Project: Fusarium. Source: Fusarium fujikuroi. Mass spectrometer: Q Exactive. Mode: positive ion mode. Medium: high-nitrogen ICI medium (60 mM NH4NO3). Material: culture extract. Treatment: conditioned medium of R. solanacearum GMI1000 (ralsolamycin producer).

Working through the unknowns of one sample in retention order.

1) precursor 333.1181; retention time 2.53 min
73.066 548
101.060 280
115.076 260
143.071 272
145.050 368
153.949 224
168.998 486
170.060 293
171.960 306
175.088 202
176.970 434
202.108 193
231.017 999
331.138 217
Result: Low-mass fragments fit 115.076 C6H11O2+, 101.060 C5H9O2+.

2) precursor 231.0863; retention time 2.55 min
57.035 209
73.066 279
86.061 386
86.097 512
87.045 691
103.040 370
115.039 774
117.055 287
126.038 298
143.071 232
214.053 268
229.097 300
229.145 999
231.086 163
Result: Low-mass fragments fit 117.055 C5H9O3+, 115.039 C5H7O3+, 103.040 C4H7O3+, 87.045 C4H7O2+, 86.061 C4H8NO+.

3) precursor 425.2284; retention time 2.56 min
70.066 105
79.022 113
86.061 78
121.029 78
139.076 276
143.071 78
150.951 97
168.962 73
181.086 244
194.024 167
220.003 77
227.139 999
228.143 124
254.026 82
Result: Low-mass fragments fit 86.061 C4H8NO+. Tentative formulas, best first: C21H33N2O7+ (score 0.14, explains 65%).

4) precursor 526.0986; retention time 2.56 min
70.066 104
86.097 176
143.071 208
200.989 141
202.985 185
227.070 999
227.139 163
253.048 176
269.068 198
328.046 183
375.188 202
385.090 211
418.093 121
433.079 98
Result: Low-mass fragments fit 86.097 C5H12N+. Often a marker: 86.097 (leucine or isoleucine immonium); isomers are possible.

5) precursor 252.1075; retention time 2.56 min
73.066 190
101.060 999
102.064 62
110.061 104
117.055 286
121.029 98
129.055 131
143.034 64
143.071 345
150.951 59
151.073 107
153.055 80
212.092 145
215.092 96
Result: Ion C9H18NO7+, likely [M+NH4]+ of C9H14O7; structure open.
Assigned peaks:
  153.055 C8H9O3+ (CH9NO4 lost)
  143.034 C6H7O4+ (C3H11NO3 lost)
  129.055 C6H9O3+ (C3H9NO4 lost)
  121.029 C7H5O2+ (C2H13NO5 lost)
  117.055 C5H9O3+ (C4H9NO4 lost)
  101.060 C5H9O2+ (C4H9NO5 lost)
  73.066 C4H9O+ (C5H9NO6 lost)

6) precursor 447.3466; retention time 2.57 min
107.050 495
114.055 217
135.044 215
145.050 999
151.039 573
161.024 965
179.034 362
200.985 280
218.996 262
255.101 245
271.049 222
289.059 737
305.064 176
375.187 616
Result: Low-mass fragments fit 114.055 C5H8NO2+, 107.050 C7H7O+.

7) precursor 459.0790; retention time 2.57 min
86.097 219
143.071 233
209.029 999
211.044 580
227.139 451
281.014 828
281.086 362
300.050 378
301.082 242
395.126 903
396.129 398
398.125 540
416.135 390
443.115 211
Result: Low-mass fragments fit 86.097 C5H12N+. Often a marker: 86.097 (leucine or isoleucine immonium); isomers are possible.

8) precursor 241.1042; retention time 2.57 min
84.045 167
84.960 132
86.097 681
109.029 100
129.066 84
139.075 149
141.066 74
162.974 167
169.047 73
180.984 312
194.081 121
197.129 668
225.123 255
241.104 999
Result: No confident match or formula.

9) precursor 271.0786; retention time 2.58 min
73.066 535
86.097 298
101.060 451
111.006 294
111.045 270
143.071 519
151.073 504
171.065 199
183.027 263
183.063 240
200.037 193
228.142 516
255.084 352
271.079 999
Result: Low-mass fragments fit 111.045 C6H7O2+, 101.060 C5H9O2+.

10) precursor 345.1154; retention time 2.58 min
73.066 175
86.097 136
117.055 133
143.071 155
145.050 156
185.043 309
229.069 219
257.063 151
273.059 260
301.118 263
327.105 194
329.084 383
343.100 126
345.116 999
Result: Neutral losses: H2O to 327.105. Low-mass fragments fit 117.055 C5H9O3+, 86.097 C5H12N+. Often a marker: 86.097 (leucine or isoleucine immonium); isomers are possible.

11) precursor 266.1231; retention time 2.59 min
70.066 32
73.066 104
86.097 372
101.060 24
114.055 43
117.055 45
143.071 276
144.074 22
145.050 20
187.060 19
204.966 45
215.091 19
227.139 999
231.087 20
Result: Best ion formula, uncertain: C10H20NO7+. Another ion of the same compound would help confirm this. Much of the strong signal is not assigned to this ion.

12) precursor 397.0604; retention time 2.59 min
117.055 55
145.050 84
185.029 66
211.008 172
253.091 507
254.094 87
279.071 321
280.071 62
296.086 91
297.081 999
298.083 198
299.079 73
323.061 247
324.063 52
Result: Neutral losses: C2H2O3 to 323.061. Low-mass fragments fit 117.055 C5H9O3+.

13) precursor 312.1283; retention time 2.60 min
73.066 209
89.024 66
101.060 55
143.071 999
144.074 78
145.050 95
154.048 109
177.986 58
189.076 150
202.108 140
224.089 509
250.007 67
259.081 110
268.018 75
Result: Best ion formula, uncertain: C11H22NO9+. Another ion of the same compound would help confirm this.
Assigned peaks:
  259.081 C11H15O7+ (2 H2O + NH3 lost)
  202.108 C9H16NO4+ (C2H6O5 lost)
  189.076 C8H13O5+ (C3H9NO4 lost)
  145.050 C6H9O4+ (C5H13NO5 lost)
  101.060 C5H9O2+
  89.024 C3H5O3+
  73.066 C4H9O+

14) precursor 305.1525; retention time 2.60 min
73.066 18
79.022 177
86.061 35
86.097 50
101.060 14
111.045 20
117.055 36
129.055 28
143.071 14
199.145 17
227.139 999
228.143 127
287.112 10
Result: Tentative formulas, best first: C13H25N2O4S+ (score 0.78, explains 93%). If right, neutral C13H24N2O4S, [M+H]+. Under C13H25N2O4S+: assigned ions: 227.139 C11H19N2O3+, 86.097 C5H12N+, 79.022 C2H7OS+.

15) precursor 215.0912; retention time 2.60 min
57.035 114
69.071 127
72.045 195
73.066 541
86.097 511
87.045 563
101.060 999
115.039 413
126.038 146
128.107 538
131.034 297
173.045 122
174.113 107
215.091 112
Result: Neutral losses: C3H6 to 173.045. Low-mass fragments fit 115.039 C5H7O3+, 101.060 C5H9O2+, 87.045 C4H7O2+.

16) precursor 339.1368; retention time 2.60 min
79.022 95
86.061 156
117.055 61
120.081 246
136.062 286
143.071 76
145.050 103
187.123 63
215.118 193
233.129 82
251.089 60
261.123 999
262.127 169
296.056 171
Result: Low-mass fragments fit 136.062 C5H6N5+, 120.081 C8H10N+, 117.055 C5H9O3+, 86.061 C4H8NO+. Often a marker: 136.062 (protonated adenine), 120.081 (phenylalanine immonium); isomers are possible. Tentative formulas, best first: C16H23N2O4S+ (score 0.42, explains 77%).

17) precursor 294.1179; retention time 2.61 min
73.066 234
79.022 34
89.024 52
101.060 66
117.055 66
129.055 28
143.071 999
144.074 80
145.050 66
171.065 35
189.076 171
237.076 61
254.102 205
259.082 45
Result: Ion C11H20NO8+, likely [M+NH4]+ of C11H16O8; structure open.
Assigned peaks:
  259.082 C11H15O7+ (H2O + NH3 lost)
  189.076 C8H13O5+ (C3H7NO3 lost)
  145.050 C6H9O4+ (C5H11NO4 lost)
  117.055 C5H9O3+ (C6H11NO5 lost)
  101.060 C5H9O2+ (C6H11NO6 lost)
  89.024 C3H5O3+
  73.066 C4H9O+

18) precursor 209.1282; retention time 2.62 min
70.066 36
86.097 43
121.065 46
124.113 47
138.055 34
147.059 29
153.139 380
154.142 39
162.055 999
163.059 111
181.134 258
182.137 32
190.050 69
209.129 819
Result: The ion is C11H17N2O2+. Another ion of the same compound would help confirm this.

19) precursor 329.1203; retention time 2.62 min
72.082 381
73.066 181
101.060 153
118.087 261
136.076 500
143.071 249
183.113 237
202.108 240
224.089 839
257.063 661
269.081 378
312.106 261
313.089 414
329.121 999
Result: Low-mass fragments fit 118.087 C5H12NO2+, 101.060 C5H9O2+.

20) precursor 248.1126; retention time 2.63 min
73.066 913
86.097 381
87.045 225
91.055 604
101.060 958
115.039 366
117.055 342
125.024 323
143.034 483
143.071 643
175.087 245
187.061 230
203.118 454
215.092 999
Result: Ion C10H18NO6+, likely [M+H]+ of C10H17NO6; structure open.
Assigned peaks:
  187.061 C8H11O5+ (C2H7NO lost)
  143.034 C6H7O4+ (C4H11NO2 lost)
  125.024 C6H5O3+ (C4H13NO3 lost)
  117.055 C5H9O3+ (C5H9NO3 lost)
  115.039 C5H7O3+ (C5H11NO3 lost)
  101.060 C5H9O2+ (C5H9NO4 lost)
  91.055 C7H7+ (C3H11NO6 lost)
  87.045 C4H7O2+ (C6H11NO4 lost)
  86.097 C5H12N+ (C5H6O6 lost)
  73.066 C4H9O+ (C6H9NO5 lost)

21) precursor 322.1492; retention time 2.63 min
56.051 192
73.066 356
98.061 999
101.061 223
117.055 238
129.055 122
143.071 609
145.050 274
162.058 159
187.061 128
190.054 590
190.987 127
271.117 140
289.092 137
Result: Best ion formula, uncertain: C13H24NO8+.
Assigned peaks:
  187.061 C8H11O5+ (C5H13NO3 lost)
  145.050 C6H9O4+ (C7H15NO4 lost)
  129.055 C6H9O3+ (C7H15NO5 lost)
  117.055 C5H9O3+
  101.061 C5H9O2+
  73.066 C4H9O+

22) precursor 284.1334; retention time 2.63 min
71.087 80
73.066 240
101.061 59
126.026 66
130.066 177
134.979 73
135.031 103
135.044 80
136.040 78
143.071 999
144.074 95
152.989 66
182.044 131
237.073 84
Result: Low-mass fragments fit 101.061 C5H9O2+. Tentative formulas, best first: C10H22NO8+ (score 0.36, explains 53%).

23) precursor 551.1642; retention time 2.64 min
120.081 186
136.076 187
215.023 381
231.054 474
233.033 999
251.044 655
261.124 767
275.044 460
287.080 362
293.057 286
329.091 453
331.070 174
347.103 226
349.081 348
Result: Low-mass fragments fit 136.076 C8H10NO+, 120.081 C8H10N+. Often a marker: 136.076 (tyrosine immonium), 120.081 (phenylalanine immonium); isomers are possible.

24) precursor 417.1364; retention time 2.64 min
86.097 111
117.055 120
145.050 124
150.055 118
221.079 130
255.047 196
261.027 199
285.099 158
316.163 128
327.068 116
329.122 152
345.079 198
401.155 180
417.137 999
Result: Low-mass fragments fit 117.055 C5H9O3+, 86.097 C5H12N+. Often a marker: 86.097 (leucine or isoleucine immonium); isomers are possible.

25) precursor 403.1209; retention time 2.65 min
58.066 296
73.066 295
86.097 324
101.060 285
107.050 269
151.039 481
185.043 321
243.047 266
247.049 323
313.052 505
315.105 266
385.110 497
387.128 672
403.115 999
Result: Low-mass fragments fit 107.050 C7H7O+, 101.060 C5H9O2+, 86.097 C5H12N+.

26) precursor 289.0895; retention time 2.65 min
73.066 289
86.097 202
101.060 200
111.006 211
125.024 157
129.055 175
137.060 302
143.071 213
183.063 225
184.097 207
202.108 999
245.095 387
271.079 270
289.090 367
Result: Low-mass fragments fit 129.055 C6H9O3+, 125.024 C6H5O3+, 101.060 C5H9O2+, 86.097 C5H12N+. Often a marker: 86.097 (leucine or isoleucine immonium); isomers are possible.

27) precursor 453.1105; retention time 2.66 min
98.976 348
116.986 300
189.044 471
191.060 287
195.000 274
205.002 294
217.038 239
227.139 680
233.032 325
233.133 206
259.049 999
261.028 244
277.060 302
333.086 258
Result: Unassigned.

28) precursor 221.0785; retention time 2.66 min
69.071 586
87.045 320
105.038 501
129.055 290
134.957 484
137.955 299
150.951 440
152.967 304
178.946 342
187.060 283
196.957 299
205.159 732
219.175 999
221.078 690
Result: Low-mass fragments fit 129.055 C6H9O3+, 87.045 C4H7O2+.

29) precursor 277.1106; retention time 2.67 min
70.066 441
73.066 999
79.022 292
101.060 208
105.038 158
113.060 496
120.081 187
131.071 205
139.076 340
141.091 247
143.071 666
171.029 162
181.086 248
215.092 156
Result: Low-mass fragments fit 141.091 C8H13O2+, 131.071 C6H11O3+, 120.081 C8H10N+, 113.060 C6H9O2+, 101.060 C5H9O2+. Often a marker: 120.081 (phenylalanine immonium); isomers are possible.
